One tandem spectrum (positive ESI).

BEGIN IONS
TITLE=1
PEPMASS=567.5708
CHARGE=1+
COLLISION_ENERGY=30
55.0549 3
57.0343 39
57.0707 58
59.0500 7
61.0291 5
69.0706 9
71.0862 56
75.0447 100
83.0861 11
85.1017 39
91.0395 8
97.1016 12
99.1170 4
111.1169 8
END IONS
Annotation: Ion formula probably C37H75O3+. tR 973 s.
Assigned peaks: 57.0343 = C3H5O+ | 57.0707 = C4H9+ | 59.0500 = C3H7O+ | 61.0291 = C2H5O2+ | 69.0706 = C5H9+ | 71.0862 = C5H11+ | 75.0447 = C3H7O2+ | 83.0861 = C6H11+ | 85.1017 = C6H13+ | 91.0395 = C3H7O3+ | 97.1016 = C7H13+ | 111.1169 = C8H15+

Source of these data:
Organism: Mus musculus
MS platform: Thermo Q Exactive Plus Orbitrap
Time: 48 hours after transfection
Material: Neuro2A cells
Strain: N2A Piezo1 knockout cell line
Method: positive ionization, reversed phase lipidomics
Run details: chromatography: Reversed phase; Agilent InfinityLab Poroshell 120 EC-C18 (100 x 3mm,2.7um)
Project: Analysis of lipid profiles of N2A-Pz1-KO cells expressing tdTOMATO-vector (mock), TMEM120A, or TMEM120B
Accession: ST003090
